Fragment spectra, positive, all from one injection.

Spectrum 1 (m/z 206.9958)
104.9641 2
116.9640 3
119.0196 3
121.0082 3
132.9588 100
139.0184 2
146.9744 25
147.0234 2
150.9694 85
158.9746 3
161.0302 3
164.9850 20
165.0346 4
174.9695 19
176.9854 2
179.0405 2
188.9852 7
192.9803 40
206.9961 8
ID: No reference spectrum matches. No formula scored well. Losses from the precursor: CH4O to 174.9695, C2H2O to 164.9850, C2H4O2 to 146.9744. Retention time: 0.0 min.

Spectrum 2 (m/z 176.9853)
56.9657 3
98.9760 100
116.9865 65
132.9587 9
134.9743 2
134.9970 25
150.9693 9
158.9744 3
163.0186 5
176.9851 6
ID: Reads as inorganic or metal-containing ion. Retention time: 0.0 min.

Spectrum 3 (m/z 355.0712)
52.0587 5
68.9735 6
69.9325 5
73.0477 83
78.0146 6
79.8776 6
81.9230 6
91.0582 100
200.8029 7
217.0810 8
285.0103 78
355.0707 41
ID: Reads as siloxane background ion. Retention time: 0.1 min.

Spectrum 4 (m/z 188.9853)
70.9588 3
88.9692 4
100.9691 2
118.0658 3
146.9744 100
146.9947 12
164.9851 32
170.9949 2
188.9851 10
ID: Reads as inorganic or metal-containing ion. Retention time: 0.1 min.

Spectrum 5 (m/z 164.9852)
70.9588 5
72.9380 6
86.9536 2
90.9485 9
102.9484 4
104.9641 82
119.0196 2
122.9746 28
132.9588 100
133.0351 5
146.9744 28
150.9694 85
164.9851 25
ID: Reads as inorganic or metal-containing ion. Retention time: 0.1 min.

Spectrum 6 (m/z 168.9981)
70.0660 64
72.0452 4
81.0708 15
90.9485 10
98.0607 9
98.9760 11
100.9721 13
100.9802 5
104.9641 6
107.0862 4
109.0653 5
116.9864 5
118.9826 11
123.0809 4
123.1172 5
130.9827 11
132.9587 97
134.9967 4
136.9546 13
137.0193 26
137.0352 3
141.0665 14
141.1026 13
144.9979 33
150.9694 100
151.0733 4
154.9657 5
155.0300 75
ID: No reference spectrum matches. No formula scored well. Retention time: 0.1 min.

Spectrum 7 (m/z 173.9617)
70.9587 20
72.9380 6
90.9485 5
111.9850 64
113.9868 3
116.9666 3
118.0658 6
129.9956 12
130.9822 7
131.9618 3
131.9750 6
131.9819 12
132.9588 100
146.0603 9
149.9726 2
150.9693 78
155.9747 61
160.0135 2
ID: Reads as inorganic or metal-containing ion. Retention time: 0.1 min.

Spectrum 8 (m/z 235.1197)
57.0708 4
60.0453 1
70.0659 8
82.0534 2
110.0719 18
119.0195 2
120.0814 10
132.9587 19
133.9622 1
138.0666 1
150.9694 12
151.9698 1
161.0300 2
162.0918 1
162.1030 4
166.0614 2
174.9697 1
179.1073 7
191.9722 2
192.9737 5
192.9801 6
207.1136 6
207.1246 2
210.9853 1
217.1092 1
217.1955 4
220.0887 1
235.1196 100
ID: Ion formula C11H15N4O2+; adduct and structure open. Retention time: 0.1 min.

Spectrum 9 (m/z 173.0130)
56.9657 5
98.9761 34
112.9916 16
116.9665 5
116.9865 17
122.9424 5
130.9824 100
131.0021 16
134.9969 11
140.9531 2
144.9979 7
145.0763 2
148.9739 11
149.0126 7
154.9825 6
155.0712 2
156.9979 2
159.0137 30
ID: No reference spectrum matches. No formula scored well. Losses from the precursor: C2H2O to 131.0021, C2H4O2 to 112.9916. Retention time: 0.2 min.

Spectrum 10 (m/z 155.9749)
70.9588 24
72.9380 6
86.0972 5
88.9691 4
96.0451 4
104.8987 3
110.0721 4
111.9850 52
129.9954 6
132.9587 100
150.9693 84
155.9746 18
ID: Reads as inorganic or metal-containing ion. Retention time: 0.2 min.

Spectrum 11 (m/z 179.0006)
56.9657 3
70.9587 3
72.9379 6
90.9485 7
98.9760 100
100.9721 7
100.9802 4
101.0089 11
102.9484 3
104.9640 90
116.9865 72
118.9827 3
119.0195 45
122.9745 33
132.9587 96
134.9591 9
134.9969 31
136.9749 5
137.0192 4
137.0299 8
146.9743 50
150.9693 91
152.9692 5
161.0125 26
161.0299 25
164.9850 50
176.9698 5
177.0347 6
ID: Reads as inorganic or metal-containing ion. Retention time: 0.3 min.

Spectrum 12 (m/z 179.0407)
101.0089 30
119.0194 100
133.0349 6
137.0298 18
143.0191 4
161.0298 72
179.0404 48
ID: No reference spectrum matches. No formula scored well. Losses from the precursor: H2O to 161.0298, C2H2O to 137.0298, C2H4O2 to 119.0194. Retention time: 0.6 min.

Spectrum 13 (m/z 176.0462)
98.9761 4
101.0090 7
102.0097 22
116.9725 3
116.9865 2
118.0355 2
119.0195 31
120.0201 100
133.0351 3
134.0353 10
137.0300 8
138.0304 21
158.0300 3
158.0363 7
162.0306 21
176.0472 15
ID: Ion formula probably C8H6N3O2+. Retention time: 0.6 min.
Assigned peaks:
176.0472: precursor
162.0306: C7H4N3O2+ loss of CH2
138.0304: C5H4N3O2+ loss of C3H2
134.0353: C6H4N3O+ loss of C2H2O

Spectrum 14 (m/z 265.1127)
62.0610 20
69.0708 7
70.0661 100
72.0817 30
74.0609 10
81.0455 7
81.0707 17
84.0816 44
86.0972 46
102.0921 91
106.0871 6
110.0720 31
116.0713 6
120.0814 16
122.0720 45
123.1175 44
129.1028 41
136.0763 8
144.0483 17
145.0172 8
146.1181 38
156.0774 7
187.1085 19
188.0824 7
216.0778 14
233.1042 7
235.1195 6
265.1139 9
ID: Ion formula probably C12H17N4OS+. This spectrum alone may not be enough to confirm it. Retention time: 0.7 min.
Assigned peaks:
265.1139: precursor
188.0824: C10H10N3O+ loss of C2H7NS
144.0483: C6H10NOS+
136.0763: C8H10NO+
129.1028: C6H13N2O+
123.1175: C9H15+
122.0720: C6H8N3+
120.0814: C8H10N+
110.0720: C5H8N3+
102.0921: C5H12NO+
86.0972: C5H12N+
84.0816: C5H10N+
81.0707: C6H9+
81.0455: C4H5N2+
74.0609: C3H8NO+
72.0817: C4H10N+
70.0661: C4H8N+
69.0708: C5H9+
62.0610: C2H8NO+
Candidates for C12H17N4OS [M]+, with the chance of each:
0.42 Thiamine, Cc1ncc(C[n+]2csc(CCO)c2C)c(N)n1
0.58 other

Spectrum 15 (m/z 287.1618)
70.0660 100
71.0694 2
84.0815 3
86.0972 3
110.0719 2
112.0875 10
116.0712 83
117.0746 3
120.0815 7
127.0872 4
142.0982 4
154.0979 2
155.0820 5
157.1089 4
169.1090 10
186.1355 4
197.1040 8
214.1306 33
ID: Ion formula probably C13H23N2O5+. Retention time: 0.8 min.
Assigned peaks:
155.0820: C7H11N2O2+
127.0872: C6H11N2O+
120.0815: C8H10N+
116.0712: C5H10NO2+
70.0660: C4H8N+

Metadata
Species: Pseudomonas fluorescens
Instrument: Q Exactive
Study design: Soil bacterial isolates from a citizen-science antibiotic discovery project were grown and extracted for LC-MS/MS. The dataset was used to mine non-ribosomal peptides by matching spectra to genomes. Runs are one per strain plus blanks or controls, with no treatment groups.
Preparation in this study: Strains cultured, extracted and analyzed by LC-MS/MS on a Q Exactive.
Strain: FW300-N2E3
Dataset: Tiny Earth JGI strains Batch 1
Keywords: Tiny Earth, JGI, Antibiotic Discovery
